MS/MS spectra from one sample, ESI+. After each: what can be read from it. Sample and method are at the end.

{"Title": 1, "Precursor": 206.0486, "PrecursorCharge": "1+", "data": [[58.0658,8,"C3H8N+"],[58.9956,6,"C2H3S+"],[60.0451,13,"C2H6NO+"],[60.0814,17,"C3H10N+"],[70.0656,7,"C4H8N+"],[84.0448,5,"C4H6NO+"],[84.0812,42,"C5H10N+"],[85.0288,100,"C4H5O2+"],[85.0844,9],[86.0063,7,"C3H4NS+"],[86.0320,8],[100.0218,21,"C4H6NS+"],[112.1121,21],[113.1156,33],[114.0374,8,"C5H8NS+ (loss of C2H4O4)"],[117.0699,10],[120.0806,7],[129.1386,12],[130.0863,10,"C6H12NO2+ (loss of CO2S)"],[130.1421,24],[132.0112,6,"C4H6NO2S+ (loss of C3H6O2)"],[142.0320,13,"C6H8NOS+ (loss of CH2O2 + H2O)"],[145.0493,9,"C6H9O4+ (loss of CH3NS)"],[146.0268,17,"C5H8NO2S+ (loss of C2H4O2)"],[181.9783,5],[204.1223,24],[204.2263,7],[206.0473,9,"C7H12NO4S+ precursor"]]}
-> Ion formula probably C7H12NO4S+. This spectrum alone may not be enough to confirm it. It comes off at 42 s.
Candidates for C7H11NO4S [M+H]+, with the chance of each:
4-[[(1R)-1-carboxy-2-sulfanylethyl]amino]but-2-enoic acid, O=C(O)C=CCNC(CS)C(=O)O: 14%
O=C(O)CCC1NC(C(=O)O)CS1 (in silico): 6%
4-[(2R)-2-amino-2-carboxyethyl]sulfanylbut-2-enoic acid, NC(CSCC=CC(=O)O)C(=O)O: 3%
something else: 77%

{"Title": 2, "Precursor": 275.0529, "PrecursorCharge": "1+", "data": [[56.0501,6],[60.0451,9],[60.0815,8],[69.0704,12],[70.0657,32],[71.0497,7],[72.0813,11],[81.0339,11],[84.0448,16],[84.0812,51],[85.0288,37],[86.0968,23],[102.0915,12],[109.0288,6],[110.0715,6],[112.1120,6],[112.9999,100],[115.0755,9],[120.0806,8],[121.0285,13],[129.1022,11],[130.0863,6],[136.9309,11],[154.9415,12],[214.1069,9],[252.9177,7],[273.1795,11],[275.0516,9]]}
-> Mass differences fit C6H10O5 to 112.9999. Low-mass fragments fit 110.0715 C5H8N3+, 109.0288 C6H5O2+, 85.0288 C4H5O2+, 84.0812 C5H10N+, 84.0448 C4H6NO+, 81.0339 C5H5O+, 72.0813 C4H10N+, 71.0497 C4H7O+, 70.0657 C4H8N+, 69.0704 C5H9+, 60.0815 C3H10N+, 60.0451 C2H6NO+, 56.0501 C3H6N+. Possible markers: 85.0288 (the acylcarnitine marker), 84.0812 (lysine or pipecolate immonium), 84.0448 (glutamate or glutamine fragment). It comes off at 43 s.

{"Title": 3, "Precursor": 124.0396, "data": [[78.0343,7,"C5H4N+ (loss of CH2O2)"],[80.0499,50,"C5H6N+ (loss of CO2)"],[81.0532,3],[84.9601,9],[96.0447,15,"C5H6NO+ (loss of CO)"],[106.0289,3,"C6H4NO+ (loss of H2O)"],[108.0115,7],[124.0393,100,"C6H6NO2+ precursor"]]}
-> [M+H]+ of C6H5NO2; a weak lead is nicotinic acid, O=C(O)c1cccnc1 or something close to it. It comes off at 41 s.
Candidates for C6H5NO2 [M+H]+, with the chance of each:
nicotinic acid, O=C(O)c1cccnc1: 44%
something else: 56%

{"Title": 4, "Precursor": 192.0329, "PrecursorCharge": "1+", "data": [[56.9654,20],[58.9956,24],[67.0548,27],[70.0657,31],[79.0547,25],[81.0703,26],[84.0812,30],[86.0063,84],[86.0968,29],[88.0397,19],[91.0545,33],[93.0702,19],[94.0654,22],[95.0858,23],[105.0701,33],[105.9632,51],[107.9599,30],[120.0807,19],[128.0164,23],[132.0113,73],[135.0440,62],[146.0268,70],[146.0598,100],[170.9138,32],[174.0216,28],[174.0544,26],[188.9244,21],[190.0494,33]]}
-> Ion formula probably C6H10NO4S+. Much of the strong signal is not assigned to this ion. It comes off at 53 s.

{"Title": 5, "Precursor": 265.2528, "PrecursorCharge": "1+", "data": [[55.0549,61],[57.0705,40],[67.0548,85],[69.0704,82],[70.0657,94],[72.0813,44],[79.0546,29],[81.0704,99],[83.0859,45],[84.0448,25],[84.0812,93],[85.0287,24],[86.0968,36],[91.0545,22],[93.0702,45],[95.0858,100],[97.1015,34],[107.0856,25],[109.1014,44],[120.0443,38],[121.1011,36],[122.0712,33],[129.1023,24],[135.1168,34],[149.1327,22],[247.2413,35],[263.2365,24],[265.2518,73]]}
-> Low-mass fragments fit 149.1327 C11H17+, 135.1168 C10H15+, 121.1011 C9H13+, 109.1014 C8H13+, 107.0856 C8H11+, 97.1015 C7H13+, 95.0858 C7H11+, 93.0702 C7H9+, 83.0859 C6H11+, 81.0704 C6H9+, 79.0546 C6H7+, 69.0704 C5H9+, 67.0548 C5H7+, 57.0705 C4H9+, 55.0549 C4H7+. It comes off at 51 s.

{"Title": 6, "Precursor": 360.1882, "PrecursorCharge": "1+", "data": [[55.0549,14,"C4H7+"],[57.0705,58,"C4H9+"],[67.0548,20,"C5H7+"],[69.0704,31,"C5H9+"],[70.0293,27,"C3H4NO+"],[70.0657,89,"C4H8N+"],[71.0860,31,"C5H11+"],[72.0813,26,"C4H10N+"],[81.0703,25,"C6H9+"],[84.0448,33,"C4H6NO+"],[84.0811,68,"C5H10N+"],[85.1016,16,"C6H13+"],[86.0968,100,"C5H12N+"],[87.0557,51,"C3H7N2O+"],[88.0397,17,"C3H6NO2+"],[95.0858,36,"C7H11+"],[110.0714,18,"C5H8N3+"],[129.1019,21,"C6H13N2O+"],[158.0597,20,"C10H8NO+"],[166.0860,20,"C9H12NO2+"],[176.0704,16,"C10H10NO2+"],[184.0714,14,"C7H10N3O3+"],[212.0665,22,"C8H10N3O4+"],[229.0934,34,"C8H13N4O4+"],[261.1260,16],[326.1325,25],[341.3036,33],[343.1609,21,"C14H23N4O6+ (loss of NH3)"]]}
-> Ion formula probably C14H26N5O6+. It comes off at 53 s.
Candidates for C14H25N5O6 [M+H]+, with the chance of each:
Asn-Asn-Ile, CCC(C)C(NC(=O)C(CC(N)=O)NC(=O)C(N)CC(N)=O)C(=O)O: 15%
something else: 85%

{"Title": 7, "Precursor": 348.1776, "PrecursorCharge": "1+", "data": [[56.0501,19,"C3H6N+"],[60.0450,43,"C2H6NO+"],[67.0548,23,"C5H7+"],[69.0705,13,"C5H9+"],[70.0657,97,"C4H8N+"],[72.0813,26,"C4H10N+"],[74.0605,14,"C3H8NO+"],[79.0546,16,"C6H7+"],[81.0703,17,"C6H9+"],[84.0448,43,"C4H6NO+"],[84.0812,86,"C5H10N+"],[85.0288,20,"C4H5O2+"],[86.0968,100,"C5H12N+"],[93.0702,20,"C7H9+"],[95.0858,19,"C7H11+"],[102.0552,16,"C4H8NO2+"],[110.0714,28,"C5H8N3+"],[116.0708,14,"C5H10NO2+"],[120.0809,11,"C8H10N+"],[121.1013,22,"C9H13+"],[129.1021,35,"C6H13N2O+"],[130.0498,14,"C5H8NO3+"],[135.1163,14,"C10H15+"],[136.0617,29,"C4H10NO4+"],[173.1279,14,"C8H17N2O2+"],[201.1230,12,"C9H17N2O3+"],[216.0976,10,"C8H14N3O4+"],[232.1540,14,"C11H22NO4+"]]}
-> C14H26N3O7+; most likely C14H25N3O7 as [M+H]+. No structure assigned. It comes off at 44 s.
Candidates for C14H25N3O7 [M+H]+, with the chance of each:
Thr-Asp-Leu, CC(C)CC(NC(=O)C(CC(=O)O)NC(=O)C(N)C(C)O)C(=O)O: 8%
Thr-Asp-Ile, CCC(C)C(NC(=O)C(CC(=O)O)NC(=O)C(N)C(C)O)C(=O)O: 5%
Ser-Glu-Leu, CC(C)CC(NC(=O)C(CCC(=O)O)NC(=O)C(N)CO)C(=O)O: 5%
something else: 82%

{"Title": 8, "Precursor": 252.0728, "PrecursorCharge": "1+", "data": [[55.0549,6,"C4H7+"],[60.0450,16,"C2H6NO+"],[67.0548,10,"C5H7+"],[69.0704,10],[70.0656,30],[72.0813,13],[81.0703,12,"C6H9+"],[84.0448,8,"C4H6NO+"],[84.0812,31],[86.0968,12],[95.0858,11],[110.0714,9,"C5H8N3+"],[120.0808,21],[121.0510,6,"C5H5N4+"],[126.0219,8],[129.1021,9],[136.0616,47],[136.9310,6],[137.0456,33,"C5H5N4O+"],[148.0614,10],[154.9413,9],[162.0772,76,"C7H8N5+ (loss of C2H2O4)"],[166.0861,11,"C7H10N4O+•"],[188.0566,17,"C8H6N5O+ (loss of CH2O2 + H2O)"],[192.0512,26,"C7H6N5O2+ (loss of C2H4O2)"],[206.0666,11,"C8H8N5O2+ (loss of CH2O2)"],[234.0615,8,"C9H8N5O3+ (loss of H2O)"],[252.0720,100,"C9H10N5O4+ precursor"]]}
-> [M+H]+ of C9H9N5O4; best candidate, uncertain: 2-(9H-purin-6-ylamino)butanedioic acid, O=C(O)CC(Nc1ncnc2[nH]cnc12)C(=O)O. It comes off at 50 s.
Candidates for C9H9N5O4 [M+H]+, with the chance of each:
2-(9H-purin-6-ylamino)butanedioic acid, O=C(O)CC(Nc1ncnc2[nH]cnc12)C(=O)O: 59%
something else: 41%

{"Title": 9, "Precursor": 310.1135, "PrecursorCharge": "1+", "data": [[56.0501,11,"C3H6N+"],[60.0450,16,"C2H6NO+"],[67.0547,14,"C5H7+"],[69.0704,12,"C5H9+"],[70.0657,100,"C4H8N+"],[72.0813,17,"C4H10N+"],[81.0703,15,"C6H9+"],[84.0448,60,"C4H6NO+"],[84.0811,74,"C5H10N+"],[86.0968,20,"C5H12N+"],[91.0544,14,"C7H7+"],[98.0602,13,"C5H8NO+"],[110.0715,14],[116.0709,13,"C5H10NO2+"],[119.0492,12,"C8H7O+"],[120.0807,17,"C8H10N+"],[121.0285,19,"C7H5O2+"],[123.0440,17,"C7H7O2+"],[126.0550,11,"C6H8NO2+"],[129.1022,21],[130.0497,16,"C5H8NO3+"],[136.0756,45,"C8H10NO+"],[165.0544,31,"C9H9O3+"],[167.0335,11,"C8H7O4+"],[180.0879,19,"C6H14NO5+"],[182.0809,37,"C9H12NO3+"],[213.1229,20],[274.0918,24,"C11H16NO7+ (loss of 2 H2O)"]]}
-> [M+H]+ of C11H19NO9; best candidate, uncertain: N-acetylneuraminate, CC(=O)NC1C(O)CC(O)(C(=O)O)OC1C(O)C(O)CO. It comes off at 48 s.
Candidates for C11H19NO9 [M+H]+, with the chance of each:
N-acetylneuraminate, CC(=O)NC1C(O)CC(O)(C(=O)O)OC1C(O)C(O)CO: 65%
Aceneuramic acid, CC(=O)NC(C(O)CC(=O)C(=O)O)C(O)C(O)C(O)CO: 9%
something else: 26%

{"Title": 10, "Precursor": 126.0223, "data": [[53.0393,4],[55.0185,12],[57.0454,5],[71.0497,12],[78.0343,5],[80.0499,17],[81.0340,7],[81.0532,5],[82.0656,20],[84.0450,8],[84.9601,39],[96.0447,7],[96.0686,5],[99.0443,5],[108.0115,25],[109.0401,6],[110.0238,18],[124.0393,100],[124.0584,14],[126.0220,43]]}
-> Ion formula probably C2H8NO3S+. Much of the strong signal is not assigned to this ion. It comes off at 43 s.

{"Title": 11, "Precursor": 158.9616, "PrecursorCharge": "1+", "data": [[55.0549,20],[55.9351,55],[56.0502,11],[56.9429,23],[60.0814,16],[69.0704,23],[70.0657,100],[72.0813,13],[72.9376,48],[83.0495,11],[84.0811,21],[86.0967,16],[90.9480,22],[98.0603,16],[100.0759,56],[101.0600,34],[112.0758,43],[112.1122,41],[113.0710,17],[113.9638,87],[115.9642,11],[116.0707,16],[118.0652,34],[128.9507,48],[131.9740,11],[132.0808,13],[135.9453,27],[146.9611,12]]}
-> Probably not a sample metabolite as such: iron adduct ion, FeC3H5NO3+. It comes off at 42 s.

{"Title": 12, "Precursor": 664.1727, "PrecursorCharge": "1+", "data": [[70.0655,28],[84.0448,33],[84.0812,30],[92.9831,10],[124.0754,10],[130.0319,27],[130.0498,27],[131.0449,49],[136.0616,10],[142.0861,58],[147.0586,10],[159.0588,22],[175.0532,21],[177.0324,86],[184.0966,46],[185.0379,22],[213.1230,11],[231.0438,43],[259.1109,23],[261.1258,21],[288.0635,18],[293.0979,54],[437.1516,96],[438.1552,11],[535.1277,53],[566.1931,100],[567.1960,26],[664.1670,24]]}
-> Low-mass fragments fit 130.0498 C5H8NO3+, 84.0812 C5H10N+, 84.0448 C4H6NO+, 70.0655 C4H8N+. Possible markers: 84.0812 (lysine or pipecolate immonium), 84.0448 (glutamate or glutamine fragment), 70.0655 (proline immonium). It comes off at 45 s.

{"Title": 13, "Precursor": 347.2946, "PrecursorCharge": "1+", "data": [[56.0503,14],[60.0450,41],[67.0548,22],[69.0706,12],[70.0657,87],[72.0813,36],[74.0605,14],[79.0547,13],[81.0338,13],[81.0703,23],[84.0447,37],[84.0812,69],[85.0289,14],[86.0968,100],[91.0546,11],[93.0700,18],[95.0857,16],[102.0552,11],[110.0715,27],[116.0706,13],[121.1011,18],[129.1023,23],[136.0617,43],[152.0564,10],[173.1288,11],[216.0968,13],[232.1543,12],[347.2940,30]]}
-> Low-mass fragments fit 121.1011 C9H13+, 116.0706 C5H10NO2+, 110.0715 C5H8N3+, 102.0552 C4H8NO2+, 95.0857 C7H11+, 93.0700 C7H9+, 91.0546 C7H7+, 86.0968 C5H12N+, 85.0289 C4H5O2+, 84.0812 C5H10N+, 84.0447 C4H6NO+, 81.0703 C6H9+, 81.0338 C5H5O+, 79.0547 C6H7+, 74.0605 C3H8NO+, 72.0813 C4H10N+, 70.0657 C4H8N+, 69.0706 C5H9+, 67.0548 C5H7+, 60.0450 C2H6NO+, 56.0503 C3H6N+. Possible markers: 110.0715 (histidine immonium), 86.0968 (leucine or isoleucine immonium), 84.0812 (lysine or pipecolate immonium). It comes off at 48 s.

{"Title": 14, "Precursor": 273.1809, "PrecursorCharge": "1+", "data": [[55.0548,13,"C4H7+"],[56.0501,13,"C3H6N+"],[57.0706,19,"C4H9+"],[60.0451,17,"C2H6NO+"],[67.0548,11,"C5H7+"],[69.0704,16,"C5H9+"],[70.0657,100,"C4H8N+"],[71.0498,17,"C4H7O+"],[72.0813,26,"C4H10N+"],[74.0605,9,"C3H8NO+"],[81.0703,12,"C6H9+"],[84.0448,24,"C4H6NO+"],[84.0812,66,"C5H10N+"],[85.0288,13,"C4H5O2+"],[86.0968,53,"C5H12N+"],[95.0858,11,"C7H11+"],[110.0714,14],[112.9999,95],[116.0706,14,"C5H10NO2+"],[121.0283,29,"C7H5O2+"],[129.1021,18,"C6H13N2O+"],[154.0860,12,"C8H12NO2+"],[157.1328,10],[167.0333,12],[175.1186,12],[214.1069,55,"C10H16NO4+ (loss of C3H9N)"],[271.2626,22],[273.1802,69,"C13H25N2O4+ precursor"]]}
-> Ion formula probably C13H25N2O4+. This ion alone may not settle the call. It comes off at 50 s.

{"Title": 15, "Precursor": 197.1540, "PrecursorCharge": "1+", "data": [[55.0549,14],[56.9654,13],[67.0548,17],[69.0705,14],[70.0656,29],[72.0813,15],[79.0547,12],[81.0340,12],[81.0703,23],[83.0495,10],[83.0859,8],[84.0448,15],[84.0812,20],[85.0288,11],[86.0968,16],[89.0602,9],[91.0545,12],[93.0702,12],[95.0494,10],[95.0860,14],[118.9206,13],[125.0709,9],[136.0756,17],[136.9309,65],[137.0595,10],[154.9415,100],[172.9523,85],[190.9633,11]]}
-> Low-mass fragments fit 95.0860 C7H11+, 95.0494 C6H7O+, 93.0702 C7H9+, 89.0602 C4H9O2+, 85.0288 C4H5O2+, 83.0859 C6H11+, 83.0495 C5H7O+, 81.0703 C6H9+, 81.0340 C5H5O+, 79.0547 C6H7+, 69.0705 C5H9+, 67.0548 C5H7+, 55.0549 C4H7+. It comes off at 51 s.

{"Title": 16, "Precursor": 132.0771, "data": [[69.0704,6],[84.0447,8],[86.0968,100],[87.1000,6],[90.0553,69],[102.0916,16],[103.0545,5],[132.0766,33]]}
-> Ion formula C4H10N3O2+; adduct and structure open. Much of the strong signal is not assigned to this ion. It comes off at 43 s.

{"Title": 17, "Precursor": 145.0498, "data": [[60.0814,46],[71.0497,5,"C4H7O+ (loss of C2H2O3)"],[72.0813,14],[84.0812,8],[87.0444,100,"C4H7O2+ (loss of C2H2O2)"],[99.0443,14,"C5H7O2+ (loss of CH2O2)"]]}
-> Ion formula C6H9O4+; adduct and structure open. This scan alone may not settle the call. It comes off at 44 s.

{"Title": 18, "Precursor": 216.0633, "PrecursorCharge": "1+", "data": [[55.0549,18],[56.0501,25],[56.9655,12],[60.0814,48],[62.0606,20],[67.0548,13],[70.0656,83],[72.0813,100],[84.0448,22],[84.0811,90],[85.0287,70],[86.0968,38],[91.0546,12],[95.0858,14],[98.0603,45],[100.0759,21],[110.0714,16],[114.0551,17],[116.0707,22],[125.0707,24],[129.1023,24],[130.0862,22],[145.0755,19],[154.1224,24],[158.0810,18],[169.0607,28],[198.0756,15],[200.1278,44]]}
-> Ion formula probably C10H11NNaO3+. This ion alone may not settle the call. It comes off at 41 s.

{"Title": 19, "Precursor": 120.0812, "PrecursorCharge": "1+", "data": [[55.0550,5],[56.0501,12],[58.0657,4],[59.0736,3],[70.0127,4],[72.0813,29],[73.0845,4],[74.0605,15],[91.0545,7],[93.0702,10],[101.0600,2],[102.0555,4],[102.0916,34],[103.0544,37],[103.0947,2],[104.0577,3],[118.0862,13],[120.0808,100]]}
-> Ion formula C8H10N+; adduct and structure open. It comes off at 48 s.

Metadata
Organism: Mus musculus
Instrument: Q Exactive Plus
Preparation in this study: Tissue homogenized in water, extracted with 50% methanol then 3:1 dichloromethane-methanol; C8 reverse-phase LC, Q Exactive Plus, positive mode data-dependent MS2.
Study design: Large intestine tissue from mice infected with Trypanosoma cruzi (acute stage) or uninfected was profiled by untargeted metabolomics. Infected mice were treated for 10 days with carnitine, benznidazole or vehicle to see how treatment changes the gut metabolome.
Treatment: carnitine
Material: large intestine tissue
Intestine segment position: B
Time: 10 days of treatment
Health: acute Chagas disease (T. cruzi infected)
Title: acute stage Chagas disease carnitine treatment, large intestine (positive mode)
